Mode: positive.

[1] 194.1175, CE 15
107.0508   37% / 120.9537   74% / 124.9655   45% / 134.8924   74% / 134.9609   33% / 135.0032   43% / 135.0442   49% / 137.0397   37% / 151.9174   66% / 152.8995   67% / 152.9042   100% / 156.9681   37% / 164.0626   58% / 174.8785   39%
Best ion formula, uncertain: C11H16NO2+. Much of the strong signal is not assigned to this ion. The spectrum may be mixed. Elutes at 21.1 min.

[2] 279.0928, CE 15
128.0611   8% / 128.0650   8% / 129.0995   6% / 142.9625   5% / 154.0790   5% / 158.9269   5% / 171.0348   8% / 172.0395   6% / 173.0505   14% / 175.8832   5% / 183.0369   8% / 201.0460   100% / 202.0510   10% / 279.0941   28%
Tentatively Triphenylphosphine oxide, O=P(c1ccccc1)(c1ccccc1)c1ccccc1 (C18H15OP, [M+H]+). Class: Benzene and substituted derivatives. Estimated probability 0.62. Elutes at 21.3 min.
Possible structures for C18H15OP [M+H]+ (probability): Triphenylphosphine oxide, O=P(c1ccccc1)(c1ccccc1)c1ccccc1: 0.62 | not listed: 0.38
Fragment ions: 201.0460: C12H10OP+ (C6H6 lost) | 279.0941: C18H16OP+ (precursor)

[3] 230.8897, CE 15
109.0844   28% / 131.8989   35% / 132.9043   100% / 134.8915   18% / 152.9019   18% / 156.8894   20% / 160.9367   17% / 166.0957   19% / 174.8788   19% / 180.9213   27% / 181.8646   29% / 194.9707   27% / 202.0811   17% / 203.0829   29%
Precursor loses C2H2O3 to 156.8894. Elutes at 21.4 min.

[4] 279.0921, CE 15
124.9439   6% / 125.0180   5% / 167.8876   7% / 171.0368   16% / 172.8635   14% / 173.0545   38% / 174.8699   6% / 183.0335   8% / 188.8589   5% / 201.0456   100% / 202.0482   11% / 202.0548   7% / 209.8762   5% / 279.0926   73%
Tentatively Triphenylphosphine oxide, O=P(c1ccccc1)(c1ccccc1)c1ccccc1 (C18H15OP, [M+H]+). Class: Benzene and substituted derivatives. Estimated probability 0.62. Elutes at 21.8 min.
Possible structures for C18H15OP [M+H]+ (probability): Triphenylphosphine oxide, O=P(c1ccccc1)(c1ccccc1)c1ccccc1: 0.62 | not listed: 0.38
Fragment ions: 201.0456: C12H10OP+ (C6H6 lost) | 279.0926: C18H16OP+ (precursor)

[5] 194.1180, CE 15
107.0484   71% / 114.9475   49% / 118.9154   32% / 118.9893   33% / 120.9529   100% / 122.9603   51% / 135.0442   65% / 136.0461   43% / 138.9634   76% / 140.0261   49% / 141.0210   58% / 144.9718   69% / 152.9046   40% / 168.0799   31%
Best ion formula, uncertain: C11H16NO2+. This spectrum alone may not be enough to confirm it. Much of the strong signal is not assigned to this ion. The spectrum may be mixed. Elutes at 21.9 min.

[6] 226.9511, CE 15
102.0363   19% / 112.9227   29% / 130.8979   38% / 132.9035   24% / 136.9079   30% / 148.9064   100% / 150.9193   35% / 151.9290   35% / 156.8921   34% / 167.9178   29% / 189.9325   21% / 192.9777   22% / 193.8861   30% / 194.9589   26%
Unknown. Elutes at 22.1 min.

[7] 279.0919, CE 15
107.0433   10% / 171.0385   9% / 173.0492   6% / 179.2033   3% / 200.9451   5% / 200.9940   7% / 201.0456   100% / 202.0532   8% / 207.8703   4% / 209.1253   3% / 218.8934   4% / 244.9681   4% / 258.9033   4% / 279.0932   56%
Tentatively Triphenylphosphine oxide, O=P(c1ccccc1)(c1ccccc1)c1ccccc1 (C18H15OP, [M+H]+). Class: Benzene and substituted derivatives. Estimated probability 0.62. Elutes at 22.1 min.
Possible structures for C18H15OP [M+H]+ (probability): Triphenylphosphine oxide, O=P(c1ccccc1)(c1ccccc1)c1ccccc1: 0.62 | not listed: 0.38
Fragment ions: 201.0456: C12H10OP+ (C6H6 lost) | 279.0932: C18H16OP+ (precursor)

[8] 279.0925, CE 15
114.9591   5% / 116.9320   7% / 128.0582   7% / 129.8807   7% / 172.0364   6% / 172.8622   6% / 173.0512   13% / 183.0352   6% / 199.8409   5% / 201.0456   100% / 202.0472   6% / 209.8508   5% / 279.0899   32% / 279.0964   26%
Tentatively Triphenylphosphine oxide, O=P(c1ccccc1)(c1ccccc1)c1ccccc1 (C18H15OP, [M+H]+). Class: Benzene and substituted derivatives. Estimated probability 0.62. Elutes at 22.4 min.
Possible structures for C18H15OP [M+H]+ (probability): Triphenylphosphine oxide, O=P(c1ccccc1)(c1ccccc1)c1ccccc1: 0.62 | not listed: 0.38
Fragment ions: 201.0456: C12H10OP+ (C6H6 lost) | 279.0964: C18H16OP+ (precursor)

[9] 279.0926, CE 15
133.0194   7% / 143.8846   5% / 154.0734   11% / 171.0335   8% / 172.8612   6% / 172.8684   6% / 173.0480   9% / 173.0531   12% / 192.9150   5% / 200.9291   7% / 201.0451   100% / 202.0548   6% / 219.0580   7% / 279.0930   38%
The ion is C18H16OP+. Elutes at 22.9 min.

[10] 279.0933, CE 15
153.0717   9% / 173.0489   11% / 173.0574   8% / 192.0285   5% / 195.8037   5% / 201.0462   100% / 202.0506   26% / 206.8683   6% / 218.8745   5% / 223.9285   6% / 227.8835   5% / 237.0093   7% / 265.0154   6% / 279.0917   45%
Tentatively Triphenylphosphine oxide, O=P(c1ccccc1)(c1ccccc1)c1ccccc1 (C18H15OP, [M+H]+). Estimated probability 0.62. Elutes at 23.2 min.
Possible structures for C18H15OP [M+H]+ (probability): Triphenylphosphine oxide, O=P(c1ccccc1)(c1ccccc1)c1ccccc1: 0.62 | not listed: 0.38
Fragment ions: 201.0462: C12H10OP+ (C6H6 lost) | 279.0917: C18H16OP+ (precursor)

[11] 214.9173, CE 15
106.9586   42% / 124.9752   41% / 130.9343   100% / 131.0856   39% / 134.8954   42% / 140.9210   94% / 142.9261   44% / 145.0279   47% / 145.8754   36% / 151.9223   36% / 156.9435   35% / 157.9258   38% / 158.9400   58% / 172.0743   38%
No annotation. Elutes at 23.3 min.

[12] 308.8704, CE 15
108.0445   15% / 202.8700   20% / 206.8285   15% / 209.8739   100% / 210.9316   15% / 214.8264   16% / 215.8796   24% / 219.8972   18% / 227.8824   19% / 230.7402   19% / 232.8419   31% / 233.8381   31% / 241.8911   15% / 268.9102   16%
Best ion formula, uncertain: C9H4BrKO3P+. Much of the strong signal is not assigned to this ion. Elutes at 23.6 min.

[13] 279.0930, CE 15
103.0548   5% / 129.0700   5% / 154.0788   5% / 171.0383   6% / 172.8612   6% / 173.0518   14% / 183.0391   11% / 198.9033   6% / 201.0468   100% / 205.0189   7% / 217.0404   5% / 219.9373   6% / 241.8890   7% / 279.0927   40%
Tentatively Triphenylphosphine oxide, O=P(c1ccccc1)(c1ccccc1)c1ccccc1 (C18H15OP, [M+H]+). Class: Benzene and substituted derivatives. Estimated probability 0.68. Elutes at 23.7 min.
Possible structures for C18H15OP [M+H]+ (probability): Triphenylphosphine oxide, O=P(c1ccccc1)(c1ccccc1)c1ccccc1: 0.68 | not listed: 0.32
Fragment ions: 201.0468: C12H10OP+ (C6H6 lost) | 279.0927: C18H16OP+ (precursor)

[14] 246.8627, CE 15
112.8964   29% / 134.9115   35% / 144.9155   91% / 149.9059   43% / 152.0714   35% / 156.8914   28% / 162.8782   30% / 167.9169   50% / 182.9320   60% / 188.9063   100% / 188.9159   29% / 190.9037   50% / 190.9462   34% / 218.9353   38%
Not annotated. Elutes at 23.9 min.

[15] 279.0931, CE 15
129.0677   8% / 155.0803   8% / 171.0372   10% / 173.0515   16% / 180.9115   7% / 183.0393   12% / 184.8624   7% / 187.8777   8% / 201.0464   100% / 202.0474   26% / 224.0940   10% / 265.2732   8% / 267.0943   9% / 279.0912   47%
Likely Triphenylphosphine oxide, O=P(c1ccccc1)(c1ccccc1)c1ccccc1 (C18H15OP, [M+H]+). Class: Benzene and substituted derivatives. Estimated probability 0.71. Elutes at 24.2 min.
Possible structures for C18H15OP [M+H]+ (probability): Triphenylphosphine oxide, O=P(c1ccccc1)(c1ccccc1)c1ccccc1: 0.71 | not listed: 0.29
Fragment ions: 201.0464: C12H10OP+ (C6H6 lost) | 279.0912: C18H16OP+ (precursor)

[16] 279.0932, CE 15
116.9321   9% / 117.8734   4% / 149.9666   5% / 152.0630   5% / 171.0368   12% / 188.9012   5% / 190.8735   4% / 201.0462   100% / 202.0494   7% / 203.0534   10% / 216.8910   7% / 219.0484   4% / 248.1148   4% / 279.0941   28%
Tentatively Triphenylphosphine oxide, O=P(c1ccccc1)(c1ccccc1)c1ccccc1 (C18H15OP, [M+H]+). Estimated probability 0.62. Elutes at 24.5 min.
Possible structures for C18H15OP [M+H]+ (probability): Triphenylphosphine oxide, O=P(c1ccccc1)(c1ccccc1)c1ccccc1: 0.62 | not listed: 0.38
Fragment ions: 201.0462: C12H10OP+ (C6H6 lost) | 279.0941: C18H16OP+ (precursor)

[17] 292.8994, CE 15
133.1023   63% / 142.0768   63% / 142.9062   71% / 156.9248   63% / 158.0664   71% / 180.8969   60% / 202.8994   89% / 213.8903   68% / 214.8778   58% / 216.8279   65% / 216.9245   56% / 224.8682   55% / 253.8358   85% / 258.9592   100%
Unassigned. Elutes at 24.9 min.

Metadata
Acquired on: Waters SYNAPT G2-S
